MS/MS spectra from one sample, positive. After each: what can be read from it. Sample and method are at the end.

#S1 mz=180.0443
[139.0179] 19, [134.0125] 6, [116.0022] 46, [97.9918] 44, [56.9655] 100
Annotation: Likely calcium adduct ion: CaC6H10N3O+. It comes off at 6.0 min.

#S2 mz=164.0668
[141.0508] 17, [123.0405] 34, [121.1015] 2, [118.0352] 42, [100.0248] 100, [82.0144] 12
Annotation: Likely magnesium adduct ion: MgC6H10N3O+. It comes off at 6.0 min.

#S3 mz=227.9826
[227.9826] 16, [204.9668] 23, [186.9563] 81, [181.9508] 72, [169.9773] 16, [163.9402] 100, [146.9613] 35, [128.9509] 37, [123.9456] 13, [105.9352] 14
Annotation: Reads as inorganic or metal-containing ion. It comes off at 6.1 min.

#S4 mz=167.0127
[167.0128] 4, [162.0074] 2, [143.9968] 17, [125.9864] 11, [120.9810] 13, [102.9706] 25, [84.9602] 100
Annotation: Reads as inorganic or metal-containing ion. It comes off at 5.7 min.

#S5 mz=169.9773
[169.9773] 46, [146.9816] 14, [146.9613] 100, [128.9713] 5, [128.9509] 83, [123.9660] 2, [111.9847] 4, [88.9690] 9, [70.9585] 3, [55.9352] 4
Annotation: Reads as inorganic or metal-containing ion. It comes off at 6.1 min.

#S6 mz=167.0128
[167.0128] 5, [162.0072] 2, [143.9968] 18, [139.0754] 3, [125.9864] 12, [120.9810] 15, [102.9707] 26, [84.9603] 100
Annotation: Reads as inorganic or metal-containing ion. It comes off at 5.9 min.

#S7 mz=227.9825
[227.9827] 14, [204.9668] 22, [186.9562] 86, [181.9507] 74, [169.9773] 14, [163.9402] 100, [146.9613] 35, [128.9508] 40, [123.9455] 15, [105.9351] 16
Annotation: Reads as inorganic or metal-containing ion. It comes off at 5.8 min.

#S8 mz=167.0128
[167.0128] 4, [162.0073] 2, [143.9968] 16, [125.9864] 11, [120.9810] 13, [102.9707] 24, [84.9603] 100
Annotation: Reads as inorganic or metal-containing ion. It comes off at 6.1 min.

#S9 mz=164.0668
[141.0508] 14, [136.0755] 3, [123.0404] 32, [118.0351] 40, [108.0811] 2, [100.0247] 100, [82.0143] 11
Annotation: Likely magnesium adduct ion: MgC6H10N3O+. It comes off at 5.8 min.

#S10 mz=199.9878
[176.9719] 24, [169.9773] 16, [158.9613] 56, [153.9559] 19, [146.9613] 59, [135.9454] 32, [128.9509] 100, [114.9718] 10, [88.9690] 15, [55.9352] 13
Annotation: Reads as inorganic or metal-containing ion. It comes off at 5.9 min.

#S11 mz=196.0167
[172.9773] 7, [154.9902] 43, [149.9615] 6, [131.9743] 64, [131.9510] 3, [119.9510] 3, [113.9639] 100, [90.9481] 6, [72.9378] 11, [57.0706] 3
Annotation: Reads as inorganic or metal-containing ion. It comes off at 6.1 min.

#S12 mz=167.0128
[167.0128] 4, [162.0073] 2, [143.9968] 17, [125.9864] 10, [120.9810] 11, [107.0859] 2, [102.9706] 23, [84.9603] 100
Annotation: Reads as inorganic or metal-containing ion. It comes off at 6.0 min.

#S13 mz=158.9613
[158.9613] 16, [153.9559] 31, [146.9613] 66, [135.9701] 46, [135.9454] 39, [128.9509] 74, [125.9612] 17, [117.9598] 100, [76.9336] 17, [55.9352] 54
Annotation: Reads as inorganic or metal-containing ion. It comes off at 6.1 min.

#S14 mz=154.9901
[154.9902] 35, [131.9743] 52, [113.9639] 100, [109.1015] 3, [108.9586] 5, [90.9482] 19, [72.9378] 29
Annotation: Reads as inorganic or metal-containing ion. It comes off at 6.0 min.

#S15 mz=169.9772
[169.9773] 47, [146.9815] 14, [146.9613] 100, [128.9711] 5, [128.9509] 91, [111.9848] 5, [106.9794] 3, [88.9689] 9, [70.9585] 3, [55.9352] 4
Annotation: Reads as inorganic or metal-containing ion. It comes off at 6.0 min.

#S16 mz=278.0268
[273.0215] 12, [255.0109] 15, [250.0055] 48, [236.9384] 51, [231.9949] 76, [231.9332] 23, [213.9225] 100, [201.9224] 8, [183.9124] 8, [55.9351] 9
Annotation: Reads as metal adduct ion. It comes off at 5.7 min.

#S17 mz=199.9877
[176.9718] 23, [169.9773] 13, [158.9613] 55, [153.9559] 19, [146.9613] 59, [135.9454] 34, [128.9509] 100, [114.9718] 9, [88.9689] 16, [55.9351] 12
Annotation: Reads as inorganic or metal-containing ion. It comes off at 5.8 min.

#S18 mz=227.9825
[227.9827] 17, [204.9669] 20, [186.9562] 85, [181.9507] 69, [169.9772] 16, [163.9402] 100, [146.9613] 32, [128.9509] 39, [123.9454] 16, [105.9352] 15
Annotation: Reads as inorganic or metal-containing ion. It comes off at 5.8 min.

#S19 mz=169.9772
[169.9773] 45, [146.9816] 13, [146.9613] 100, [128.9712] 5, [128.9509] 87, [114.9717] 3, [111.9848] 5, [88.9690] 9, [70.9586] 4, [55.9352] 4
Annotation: Reads as inorganic or metal-containing ion. It comes off at 5.9 min.

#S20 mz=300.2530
[300.2531] 9 C17H34NO3+ (precursor), [216.9735] 21, [114.1280] 7 C7H16N+, [100.1125] 100 C6H14N+
Annotation: C17H34NO3+; most likely C17H33NO3 as [M+H]+. No structure assigned. It comes off at 5.8 min.
Possible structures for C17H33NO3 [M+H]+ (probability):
- CCCCCCCCCC(=O)NC(CCCCC)C(=O)O (in silico): 0.12
- something else: 0.88

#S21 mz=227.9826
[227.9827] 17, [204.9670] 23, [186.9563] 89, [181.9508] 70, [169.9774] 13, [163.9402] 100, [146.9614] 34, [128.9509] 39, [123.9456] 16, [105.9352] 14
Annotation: Reads as inorganic or metal-containing ion. It comes off at 6.0 min.

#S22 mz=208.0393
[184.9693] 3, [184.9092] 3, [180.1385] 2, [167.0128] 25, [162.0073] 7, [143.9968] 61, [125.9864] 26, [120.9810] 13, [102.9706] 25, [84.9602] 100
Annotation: Likely calcium adduct ion: CaC7H10N3O2+. It comes off at 6.1 min.

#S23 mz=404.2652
[404.2646] 83 C21H34N5O3+ (precursor), [374.9544] 4, [342.9283] 4, [136.0618] 100 C5H6N5+, [107.0856] 3
Annotation: C21H34N5O3+; most likely C21H33N5O3 as [M+H]+. No structure assigned. Likely class: Imidazopyrimidines. It comes off at 5.9 min.
Possible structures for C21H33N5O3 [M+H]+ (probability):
- O=C(O)CCCCCCCCCCCCCCC(=O)Nc1ncnc2nc[nH]c12 (in silico): 0.15
- something else: 0.85

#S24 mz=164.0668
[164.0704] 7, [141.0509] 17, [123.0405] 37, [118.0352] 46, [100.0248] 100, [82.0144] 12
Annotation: Likely magnesium adduct ion: MgC6H10N3O+. It comes off at 6.1 min.

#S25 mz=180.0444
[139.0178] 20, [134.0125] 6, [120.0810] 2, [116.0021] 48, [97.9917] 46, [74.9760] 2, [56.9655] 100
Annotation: Likely calcium adduct ion: CaC6H10N3O+. It comes off at 6.1 min.

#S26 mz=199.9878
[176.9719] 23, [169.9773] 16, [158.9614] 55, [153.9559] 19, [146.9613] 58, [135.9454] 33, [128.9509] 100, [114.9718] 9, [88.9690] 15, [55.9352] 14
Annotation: Reads as inorganic or metal-containing ion. It comes off at 6.0 min.

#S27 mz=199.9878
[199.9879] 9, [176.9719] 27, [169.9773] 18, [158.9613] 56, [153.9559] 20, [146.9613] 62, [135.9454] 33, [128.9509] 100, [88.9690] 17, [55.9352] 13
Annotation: Reads as inorganic or metal-containing ion. It comes off at 6.1 min.

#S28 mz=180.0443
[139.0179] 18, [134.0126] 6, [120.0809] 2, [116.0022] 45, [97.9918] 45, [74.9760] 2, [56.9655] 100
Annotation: Likely calcium adduct ion: CaC6H10N3O+. It comes off at 5.9 min.

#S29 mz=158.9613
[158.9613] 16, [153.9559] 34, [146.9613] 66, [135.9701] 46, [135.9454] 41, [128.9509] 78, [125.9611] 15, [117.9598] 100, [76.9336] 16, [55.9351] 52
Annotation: Reads as inorganic or metal-containing ion. It comes off at 5.9 min.

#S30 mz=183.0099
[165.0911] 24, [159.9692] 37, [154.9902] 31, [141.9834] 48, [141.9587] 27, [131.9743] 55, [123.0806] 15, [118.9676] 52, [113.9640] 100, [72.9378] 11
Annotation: Reads as inorganic or metal-containing ion. It comes off at 6.1 min.

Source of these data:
Source given for the study: environmental samples
Extract: PPL solid-phase extraction
Method: laboratory 8
Material: algae extract
Title: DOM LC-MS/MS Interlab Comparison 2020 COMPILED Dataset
